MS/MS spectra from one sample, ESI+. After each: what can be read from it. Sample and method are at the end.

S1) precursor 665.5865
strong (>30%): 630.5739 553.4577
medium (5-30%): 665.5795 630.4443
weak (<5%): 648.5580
Formula candidates: C45H77O3+ (score 0.59, explains 59%). If right, neutral C45H76O3, [M+H]+. RT 8.2 min.

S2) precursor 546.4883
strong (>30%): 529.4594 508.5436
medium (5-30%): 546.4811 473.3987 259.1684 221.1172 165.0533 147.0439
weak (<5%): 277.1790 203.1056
Tentatively CCCCCCCCCCCCCCCCCCOC(=O)C=Cc1cc(C(C)(C)C)c(O)c(C(C)(C)C)c1 or a related isomer (C35H60O3, [M+NH4]+). Confidence 0.57. RT 8.4 min.
Peak formulas, by exact mass: 147.0439 C9H7O2+; 165.0533 C9H9O3+; 203.1056 C13H15O2+; 221.1172 C13H17O3+; 259.1684 C17H23O2+; 277.1790 C17H25O3+; 473.3987 C31H53O3+; 529.4594 C35H61O3+; 546.4811 precursor
Candidates for C35H60O3 [M+NH4]+, with the chance of each: CCCCCCCCCCCCCCCCCCOC(=O)C=Cc1cc(C(C)(C)C)c(O)c(C(C)(C)C)c1 (0.57); other (0.43)

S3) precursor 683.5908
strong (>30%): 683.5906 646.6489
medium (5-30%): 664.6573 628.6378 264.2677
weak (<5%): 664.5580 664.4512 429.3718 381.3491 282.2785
Reads as inorganic or metal-containing ion. Confidence 0.80. RT 9.2 min.

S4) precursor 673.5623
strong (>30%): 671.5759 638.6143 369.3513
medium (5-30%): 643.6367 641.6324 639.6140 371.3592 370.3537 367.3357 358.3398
No annotation. RT 9.3 min.

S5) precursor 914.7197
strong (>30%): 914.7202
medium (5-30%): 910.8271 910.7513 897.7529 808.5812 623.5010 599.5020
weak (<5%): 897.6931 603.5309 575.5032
Best ion formula, uncertain: C59H96NO6+. RT 9.7 min.

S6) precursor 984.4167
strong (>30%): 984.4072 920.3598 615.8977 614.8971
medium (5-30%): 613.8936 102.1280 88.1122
Small ions: 102.1280 C6H16N+, 88.1122 C5H14N+. RT 10.5 min.

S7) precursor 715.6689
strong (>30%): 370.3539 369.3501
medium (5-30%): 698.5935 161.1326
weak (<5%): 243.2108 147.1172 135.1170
Small ions: 161.1326 C12H17+. Formula candidates: C46H87N2O3+ (score 0.21, explains 92%). RT 10.6 min.

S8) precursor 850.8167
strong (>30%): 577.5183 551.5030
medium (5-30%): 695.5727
Best ion formula, uncertain: C54H108NO5+. RT 10.7 min.

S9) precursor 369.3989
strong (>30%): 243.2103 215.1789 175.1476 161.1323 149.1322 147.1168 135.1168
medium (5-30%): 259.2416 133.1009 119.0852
Small ions: 161.1323 C12H17+, 149.1322 C11H17+, 147.1168 C11H15+, 135.1168 C10H15+, 133.1009 C10H13+, 119.0852 C9H11+. RT 10.8 min.

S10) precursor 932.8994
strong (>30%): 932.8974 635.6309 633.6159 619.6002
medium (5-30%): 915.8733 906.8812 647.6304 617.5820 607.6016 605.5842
Best ion formula, uncertain: C60H118NO5+. Confidence 0.78. RT 11.7 min.
Peak formulas, by exact mass: 605.5842 C40H77O3+; 607.6016 C40H79O3+; 617.5820 C41H77O3+; 619.6002 C41H79O3+; 633.6159 C42H81O3+; 635.6309 C42H83O3+; 647.6304 C43H83O3+; 906.8812 C58H116NO5+; 915.8733 C60H115O5+; 932.8974 precursor

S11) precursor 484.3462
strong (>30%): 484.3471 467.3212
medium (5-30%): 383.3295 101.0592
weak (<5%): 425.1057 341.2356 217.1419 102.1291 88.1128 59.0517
Precursor loses NH3 to 467.3212. Small ions: 88.1128 C5H14N+. Formula candidates: C27H50NO4S+ (score 0.17, explains 64%). RT 14.1 min.

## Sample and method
Organism: Mus musculus
Time: 10 months
Material: plasma
Treatment: maternal Mediterranean diet plus BPA
Study: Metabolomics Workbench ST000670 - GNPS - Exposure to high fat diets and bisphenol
